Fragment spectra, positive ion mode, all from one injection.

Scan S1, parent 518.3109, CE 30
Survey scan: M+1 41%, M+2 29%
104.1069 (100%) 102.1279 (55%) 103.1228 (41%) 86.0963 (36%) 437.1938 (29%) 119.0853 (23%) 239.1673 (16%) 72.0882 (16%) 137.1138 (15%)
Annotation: Small ions: 119.0853 C9H11+, 104.1069 C5H14NO+, 103.1228 C5H15N2+, 102.1279 C6H16N+, 86.0963 C5H12N+. It comes off at 0.9 min.

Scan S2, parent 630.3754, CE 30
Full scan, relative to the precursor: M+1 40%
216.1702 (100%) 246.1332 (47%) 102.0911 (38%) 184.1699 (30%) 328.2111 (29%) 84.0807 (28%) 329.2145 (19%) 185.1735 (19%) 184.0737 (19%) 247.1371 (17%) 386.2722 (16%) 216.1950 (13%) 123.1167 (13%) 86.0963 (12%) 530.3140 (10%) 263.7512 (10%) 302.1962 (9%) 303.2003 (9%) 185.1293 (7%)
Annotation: Small ions: 123.1167 C9H15+, 102.0911 C5H12NO+, 86.0963 C5H12N+, 84.0807 C5H10N+. It comes off at 0.9 min.

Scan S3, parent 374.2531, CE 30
232.1172 (100%)(C10H18NO5+) 160.0970 (35%)(C7H14NO3+) 88.1117 (25%)(C5H14N+) 312.8562 (21%) 67.0442 (19%)
Annotation: Tentative composition C19H36NO6+. It comes off at 0.8 min.
Structure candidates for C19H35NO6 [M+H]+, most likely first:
  CCC1(OCC(=O)O)CN(C(=O)CCOC(C)(C)CCOC(C)(C)C)C1 10%
  other 90%

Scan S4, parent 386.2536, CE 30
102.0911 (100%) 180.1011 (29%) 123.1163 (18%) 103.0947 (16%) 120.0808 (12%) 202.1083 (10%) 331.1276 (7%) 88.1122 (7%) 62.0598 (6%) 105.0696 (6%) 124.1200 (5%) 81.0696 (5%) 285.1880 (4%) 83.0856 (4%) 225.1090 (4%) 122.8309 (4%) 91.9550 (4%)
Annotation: Ranked ion formulas (unconfirmed): C20H36NO6+ (score 0.83, explains 64%). Under C20H36NO6+: fragments: 180.1011 C10H14NO2+, 123.1163 C9H15+, 105.0696 C8H9+, 83.0856 C6H11+, 81.0696 C6H9+. The spectrum may be mixed. It comes off at 0.9 min.

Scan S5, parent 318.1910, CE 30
102.0908 (100%) 218.1286 (95%) 217.1268 (59%) 99.0440 (45%)(C5H7O2+) 103.0947 (44%) 97.0648 (44%)(C6H9O+) 113.0597 (34%)(C6H9O2+) 216.1223 (33%)(C10H18NO4+) 99.0802 (32%)(C6H11O+) 60.0807 (30%) 123.0800 (26%)(C8H11O+) 141.0907 (25%)(C8H13O2+) 178.0968 (24%) 176.0910 (24%)(C7H14NO4+) 124.1197 (23%) 108.9456 (22%) 55.9172 (21%)
Annotation: The ion is C15H28NO6+. A better scan would help confirm this. The spectrum may be mixed. It comes off at 0.8 min.

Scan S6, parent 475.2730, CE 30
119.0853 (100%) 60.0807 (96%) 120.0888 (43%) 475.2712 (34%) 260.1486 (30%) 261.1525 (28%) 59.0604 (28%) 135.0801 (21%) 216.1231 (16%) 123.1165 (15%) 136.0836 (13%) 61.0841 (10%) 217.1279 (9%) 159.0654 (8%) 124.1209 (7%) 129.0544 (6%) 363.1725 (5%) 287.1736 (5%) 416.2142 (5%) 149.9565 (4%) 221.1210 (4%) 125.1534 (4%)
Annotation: Small ions: 135.0801 C9H11O+, 129.0544 C6H9O3+, 123.1165 C9H15+, 119.0853 C9H11+, 60.0807 C3H10N+, 59.0604 C2H7N2+. The spectrum may be mixed. It comes off at 0.9 min.

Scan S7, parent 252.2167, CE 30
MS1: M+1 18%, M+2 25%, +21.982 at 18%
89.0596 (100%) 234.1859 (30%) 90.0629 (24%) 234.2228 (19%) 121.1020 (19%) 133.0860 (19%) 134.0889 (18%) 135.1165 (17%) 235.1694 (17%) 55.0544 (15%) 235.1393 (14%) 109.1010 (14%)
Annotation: Not annotated. It comes off at 0.9 min.

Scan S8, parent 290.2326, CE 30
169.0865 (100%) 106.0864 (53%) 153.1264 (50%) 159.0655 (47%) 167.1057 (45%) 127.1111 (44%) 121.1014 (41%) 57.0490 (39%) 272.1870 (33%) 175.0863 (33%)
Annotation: Tentative composition C15H32NO4+. This ion alone may not settle the call. The spectrum may be mixed. It comes off at 0.9 min.

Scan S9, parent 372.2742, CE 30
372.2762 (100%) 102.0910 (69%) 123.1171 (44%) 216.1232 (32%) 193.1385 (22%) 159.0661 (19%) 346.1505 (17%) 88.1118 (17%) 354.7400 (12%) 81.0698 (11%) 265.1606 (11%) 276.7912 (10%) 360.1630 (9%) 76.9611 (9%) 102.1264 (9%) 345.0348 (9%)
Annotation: Small ions: 159.0661 C8H7N4+, 102.0910 C5H12NO+, 88.1118 C5H14N+, 81.0698 C6H9+. The spectrum may be mixed. It comes off at 0.9 min.

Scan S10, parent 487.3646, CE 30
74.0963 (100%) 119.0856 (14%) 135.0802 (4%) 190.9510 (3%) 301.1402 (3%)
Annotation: Small ions: 119.0856 C9H11+, 74.0963 C4H12N+. Ranked ion formulas (unconfirmed): C28H47N4O3+ (score 0.17, explains 82%). It comes off at 0.9 min.

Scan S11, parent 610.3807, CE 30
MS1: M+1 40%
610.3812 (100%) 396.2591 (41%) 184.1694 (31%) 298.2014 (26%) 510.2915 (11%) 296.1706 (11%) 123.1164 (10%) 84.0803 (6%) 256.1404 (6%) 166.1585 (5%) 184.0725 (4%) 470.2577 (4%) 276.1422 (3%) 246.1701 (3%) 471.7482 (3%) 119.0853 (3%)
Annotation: Small ions: 166.1585 C11H20N+, 123.1164 C9H15+, 119.0853 C9H11+, 84.0803 C5H10N+. It comes off at 0.9 min.

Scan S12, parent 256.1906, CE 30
102.0912 (100%)(C5H12NO+) 238.2169 (83%) 256.1931 (66%)(C14H26NO3+ precursor) 238.1814 (63%) 180.1749 (40%)(C12H22N+ (loss of C2H4O3)) 180.1384 (36%)(C11H18NO+ (loss of C3H8O2)) 123.1170 (34%)(C9H15+) 69.0697 (34%)(C5H9+) 114.0717 (34%) 196.1703 (30%) 124.0753 (28%)(C7H10NO+) 198.1483 (28%)(C11H20NO2+ (loss of C3H6O)) 111.0443 (27%)(C6H7O2+) 57.0697 (21%)(C4H9+) 151.1114 (20%)(C10H15O+) 193.1385 (19%) 220.1745 (18%) 186.7788 (18%) 238.1540 (18%) 243.2598 (17%)
Annotation: Tentative composition C14H26NO3+. The spectrum may be mixed. It comes off at 0.9 min.

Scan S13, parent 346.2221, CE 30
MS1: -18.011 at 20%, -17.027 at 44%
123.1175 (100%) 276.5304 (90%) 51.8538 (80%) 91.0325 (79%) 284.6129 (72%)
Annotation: The ion is C17H32NO6+. A better scan would help confirm this. Much of the strong signal is not assigned to this ion. It comes off at 0.9 min.

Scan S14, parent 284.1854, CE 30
103.0754 (100%)(C5H11O2+) 59.0491 (55%)(C3H7O+) 147.1022 (49%)(C7H15O3+) 266.2121 (28%) 284.1880 (23%)(C15H26NO4+ precursor) 231.1729 (21%) 221.1532 (21%)(C14H21O2+ (loss of CH5NO2)) 256.7107 (16%)
Annotation: Tentative composition C15H26NO4+. The spectrum may be mixed. It comes off at 0.9 min.

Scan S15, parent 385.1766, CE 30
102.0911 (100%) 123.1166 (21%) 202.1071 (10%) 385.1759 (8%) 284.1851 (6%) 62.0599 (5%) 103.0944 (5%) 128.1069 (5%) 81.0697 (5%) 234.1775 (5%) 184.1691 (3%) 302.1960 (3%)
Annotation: Small ions: 123.1166 C9H15+, 102.0911 C5H12NO+, 62.0599 C2H8NO+. Ranked ion formulas (unconfirmed): C16H30N2NaO5S+ (score 0.14, explains 75%). The spectrum may be mixed. It comes off at 0.9 min.

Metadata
Sample origin: Caenorhabditis elegans
Acquired on: Thermo Orbitrap ID-X Tribrid
Sample metadata: time: day 1 adult; method: positive mode lipidomics, C18; material: whole worms (day 1 adults); genotype: wild type; medium: NGM plates with OP50, 51 mM NaCl; chromatography: Reversed phase; Thermo Accucore Vanquish C18+ UHPLC (100 x 2.1mm, 1.5um)
Data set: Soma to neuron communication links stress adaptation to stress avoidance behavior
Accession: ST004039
